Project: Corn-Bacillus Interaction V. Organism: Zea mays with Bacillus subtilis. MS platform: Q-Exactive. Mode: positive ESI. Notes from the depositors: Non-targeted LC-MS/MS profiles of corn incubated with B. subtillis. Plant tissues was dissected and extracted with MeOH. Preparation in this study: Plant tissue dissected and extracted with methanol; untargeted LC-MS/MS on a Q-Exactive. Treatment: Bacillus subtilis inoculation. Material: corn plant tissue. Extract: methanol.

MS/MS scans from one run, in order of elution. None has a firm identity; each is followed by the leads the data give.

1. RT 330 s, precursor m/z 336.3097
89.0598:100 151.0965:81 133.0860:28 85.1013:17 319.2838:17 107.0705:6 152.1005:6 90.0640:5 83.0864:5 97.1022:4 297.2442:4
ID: Likely Triethylene Glycol Monododecyl Ether, CCCCCCCCCCCCOCCOCCOCCO or a close isomer (C18H38O4, [M+NH4]+). Class: Organooxygen compounds. Estimated probability 0.72.
Peak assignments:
- 83.0864 C6H11+
- 85.1013 C6H13+
- 97.1022 C7H13+
- 107.0705 C4H11O3+
- 151.0965 C6H15O4+
- 319.2838 C18H39O4+
Possible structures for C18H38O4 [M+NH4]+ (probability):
- Triethylene Glycol Monododecyl Ether, CCCCCCCCCCCCOCCOCCOCCO (0.72)
- 2-[2-[2-(10-methylundecoxy)ethoxy]ethoxy]ethanol, CC(C)CCCCCCCCCOCCOCCOCCO (0.06)
- 2-[2-[2-(3-methylundecoxy)ethoxy]ethoxy]ethanol, CCCCCCCCC(C)CCOCCOCCOCCO (0.05)
- 2-[2-[2-(9-methylundecoxy)ethoxy]ethoxy]ethanol, CCC(C)CCCCCCCCOCCOCCOCCO (0.04)
- 2-[2-[2-(5-methylundecoxy)ethoxy]ethoxy]ethanol, CCCCCCC(C)CCCCOCCOCCOCCO (0.03)
- other (0.10)

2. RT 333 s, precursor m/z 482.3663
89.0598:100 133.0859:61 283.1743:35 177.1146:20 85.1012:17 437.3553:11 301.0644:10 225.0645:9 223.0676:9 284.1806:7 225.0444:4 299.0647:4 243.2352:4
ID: Likely formula C24H48O8 ([M+NH4]+, ion C24H52NO8+). Class: Carboxylic acids and derivatives. Estimated probability 0.82.
Peak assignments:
- 85.1012 C6H13+
- 89.0598 C4H9O2+
- 133.0859 C6H13O3+
- 177.1146 C11H15NO+•
- 283.1743 C12H27O7+

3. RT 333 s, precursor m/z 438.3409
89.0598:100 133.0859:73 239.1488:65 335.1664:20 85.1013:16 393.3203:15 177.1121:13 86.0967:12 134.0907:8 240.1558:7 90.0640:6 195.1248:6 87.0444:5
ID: Ion formula probably C22H48NO7+. Estimated probability 0.53.
Peak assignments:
- 85.1013 C6H13+
- 87.0444 C4H7O2+
- 89.0598 C4H9O2+
- 133.0859 C6H13O3+
- 177.1121 C8H17O4+
- 239.1488 C10H23O6+
- 393.3203 C21H45O6+

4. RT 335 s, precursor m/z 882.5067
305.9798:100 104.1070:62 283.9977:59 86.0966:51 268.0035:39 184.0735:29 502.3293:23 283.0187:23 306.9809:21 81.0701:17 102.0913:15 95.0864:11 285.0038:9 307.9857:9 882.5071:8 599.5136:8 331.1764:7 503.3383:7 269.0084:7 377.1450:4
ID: Fragments with one fitting formula: 104.1070 C5H14NO+, 95.0864 C7H11+, 86.0966 C5H12N+, 81.0701 C6H9+. No formula scored well. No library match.

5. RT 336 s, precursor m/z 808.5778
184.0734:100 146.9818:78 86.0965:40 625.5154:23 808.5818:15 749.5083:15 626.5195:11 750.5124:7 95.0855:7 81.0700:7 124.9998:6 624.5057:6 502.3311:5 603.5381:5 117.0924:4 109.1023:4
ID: Ion formula probably C44H84NNaO8P+. Class: Glycerophospholipids. Estimated probability 0.77.
Peak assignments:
- 81.0700 C6H9+
- 86.0965 C5H12N+
- 95.0855 C7H11+
- 146.9818 C2H5NaO4P+
- 502.3311 C26H49NO6P+
- 624.5057 C35H72NNaO4P+
- 749.5083 C41H75NaO8P+
- 808.5818 C44H84NNaO8P+ (precursor)

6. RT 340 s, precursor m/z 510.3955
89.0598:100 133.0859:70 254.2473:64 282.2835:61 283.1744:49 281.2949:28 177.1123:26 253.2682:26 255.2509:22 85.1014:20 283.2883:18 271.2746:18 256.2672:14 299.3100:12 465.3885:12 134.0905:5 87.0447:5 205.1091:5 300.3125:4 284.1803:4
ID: Fragments with one fitting formula: 89.0598 C4H9O2+, 87.0447 C4H7O2+, 85.1014 C6H13+. No formula scored well. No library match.

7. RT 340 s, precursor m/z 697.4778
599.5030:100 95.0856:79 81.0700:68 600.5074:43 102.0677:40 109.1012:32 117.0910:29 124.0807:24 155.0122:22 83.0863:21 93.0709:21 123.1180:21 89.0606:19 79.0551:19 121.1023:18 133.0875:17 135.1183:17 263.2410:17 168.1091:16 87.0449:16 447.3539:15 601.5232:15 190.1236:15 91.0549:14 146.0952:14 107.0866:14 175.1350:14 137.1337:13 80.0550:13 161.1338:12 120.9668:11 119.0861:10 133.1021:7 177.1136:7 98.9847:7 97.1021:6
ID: A weak lead: PA 36:4, C39H69O8P, [M+H]+. Estimated probability 0.55.
Peak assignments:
- 79.0551 C6H7+
- 81.0700 C6H9+
- 83.0863 C6H11+
- 87.0449 C4H7O2+
- 91.0549 C7H7+
- 93.0709 C7H9+
- 95.0856 C7H11+
- 97.1021 C7H13+
- 98.9847 H4O4P+
- 109.1012 C8H13+
- 117.0910 C6H13O2+
- 119.0861 C9H11+
- 133.1021 C10H13+
- 599.5030 C39H67O4+

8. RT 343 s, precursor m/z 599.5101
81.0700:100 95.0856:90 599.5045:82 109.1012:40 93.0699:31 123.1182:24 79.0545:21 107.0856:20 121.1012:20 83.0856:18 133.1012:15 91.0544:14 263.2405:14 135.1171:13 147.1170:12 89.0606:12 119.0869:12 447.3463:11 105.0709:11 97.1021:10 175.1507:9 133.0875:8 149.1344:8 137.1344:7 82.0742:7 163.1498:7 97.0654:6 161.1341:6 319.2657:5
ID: Fragments with one fitting formula: 147.1170 C11H15+, 135.1171 C10H15+, 133.1012 C10H13+, 121.1012 C9H13+, 109.1012 C8H13+, 107.0856 C8H11+, 105.0709 C8H9+, 97.1021 C7H13+, 97.0654 C6H9O+, 95.0856 C7H11+, 93.0699 C7H9+, 91.0544 C7H7+, 89.0606 C4H9O2+, 83.0856 C6H11+, 81.0700 C6H9+, 79.0545 C6H7+. No formula scored well. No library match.

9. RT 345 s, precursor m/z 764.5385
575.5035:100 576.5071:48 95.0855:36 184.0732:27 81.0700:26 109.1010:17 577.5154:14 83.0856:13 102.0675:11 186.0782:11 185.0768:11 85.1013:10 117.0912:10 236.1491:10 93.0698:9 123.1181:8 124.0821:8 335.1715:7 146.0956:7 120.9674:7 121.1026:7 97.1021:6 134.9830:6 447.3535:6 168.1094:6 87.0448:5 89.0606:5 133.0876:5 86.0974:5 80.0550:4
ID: Fragments with one fitting formula: 109.1010 C8H13+, 97.1021 C7H13+, 95.0855 C7H11+, 93.0698 C7H9+, 89.0606 C4H9O2+, 87.0448 C4H7O2+, 86.0974 C5H12N+, 85.1013 C6H13+, 83.0856 C6H11+, 81.0700 C6H9+. No formula scored well. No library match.

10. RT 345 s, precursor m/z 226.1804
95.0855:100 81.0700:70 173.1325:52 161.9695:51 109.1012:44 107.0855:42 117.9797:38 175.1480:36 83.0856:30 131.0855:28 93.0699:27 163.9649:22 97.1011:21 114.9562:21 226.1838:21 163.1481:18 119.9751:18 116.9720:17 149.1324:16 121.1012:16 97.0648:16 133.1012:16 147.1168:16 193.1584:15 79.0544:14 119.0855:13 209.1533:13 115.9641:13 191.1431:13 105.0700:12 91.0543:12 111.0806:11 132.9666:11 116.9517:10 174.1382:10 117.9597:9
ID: The ion is C13H24NO2+. A better scan would help confirm this. Estimated probability 0.93.
Peak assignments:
- 79.0544 C6H7+
- 81.0700 C6H9+
- 83.0856 C6H11+
- 91.0543 C7H7+
- 93.0699 C7H9+
- 95.0855 C7H11+
- 97.0648 C6H9O+
- 97.1011 C7H13+
- 105.0700 C8H9+
- 107.0855 C8H11+
- 109.1012 C8H13+
- 111.0806 C7H11O+
- 119.0855 C9H11+
- 121.1012 C9H13+
- 131.0855 C10H11+
- 133.1012 C10H13+
- 147.1168 C11H15+
- 149.1324 C11H17+
- 163.1481 C12H19+
- 173.1325 C13H17+
- 191.1431 C13H19O+
- 209.1533 C13H21O2+

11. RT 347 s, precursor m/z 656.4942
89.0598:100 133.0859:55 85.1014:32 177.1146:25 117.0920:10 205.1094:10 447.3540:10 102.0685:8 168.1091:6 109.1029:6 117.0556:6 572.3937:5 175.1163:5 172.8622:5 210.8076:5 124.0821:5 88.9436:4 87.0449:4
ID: Ion formula probably C33H70NO11+. Estimated probability 0.83.
Peak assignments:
- 85.1014 C6H13+
- 87.0449 C4H7O2+
- 89.0598 C4H9O2+
- 117.0556 C5H9O3+
- 117.0920 C6H13O2+
- 133.0859 C6H13O3+
- 177.1146 C11H15NO+•
- 205.1094 C12H15NO2+•

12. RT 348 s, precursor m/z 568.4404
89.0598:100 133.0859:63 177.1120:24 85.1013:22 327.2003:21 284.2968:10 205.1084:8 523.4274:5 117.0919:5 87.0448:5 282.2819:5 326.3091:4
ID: Ion formula probably C29H62NO9+. Estimated probability 0.68.
Peak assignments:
- 85.1013 C6H13+
- 87.0448 C4H7O2+
- 89.0598 C4H9O2+
- 117.0919 C6H13O2+
- 133.0859 C6H13O3+
- 177.1120 C8H17O4+
- 205.1084 C9H17O5+
- 327.2003 C14H31O8+

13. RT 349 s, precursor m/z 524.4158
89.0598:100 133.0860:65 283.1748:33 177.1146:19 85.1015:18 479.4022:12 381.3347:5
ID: Likely formula C27H54O8 ([M+NH4]+, ion C27H58NO8+). Estimated probability 0.74.
Peak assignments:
- 85.1015 C6H13+
- 283.1748 C12H27O7+
- 381.3347 C24H45O3+

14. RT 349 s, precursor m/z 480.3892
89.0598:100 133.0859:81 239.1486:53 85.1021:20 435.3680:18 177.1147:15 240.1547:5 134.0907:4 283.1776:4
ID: Ion formula probably C25H54NO7+. Estimated probability 0.66.
Peak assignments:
- 85.1021 C6H13+
- 239.1486 C10H23O6+
- 435.3680 C24H51O6+

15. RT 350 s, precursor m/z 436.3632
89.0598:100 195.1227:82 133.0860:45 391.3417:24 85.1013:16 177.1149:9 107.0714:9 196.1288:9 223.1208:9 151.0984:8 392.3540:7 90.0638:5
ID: Likely formula C23H46O6 ([M+NH4]+, ion C23H50NO6+). Class: Carboxylic acids and derivatives. Estimated probability 0.81.
Peak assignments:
- 85.1013 C6H13+
- 195.1227 C8H19O5+
- 391.3417 C22H47O5+
Possible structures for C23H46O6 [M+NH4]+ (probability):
- CCCCCCCCCCCCCCOCCOCCOCCOCCOC=O (in silico) (0.14)
- other (0.86)
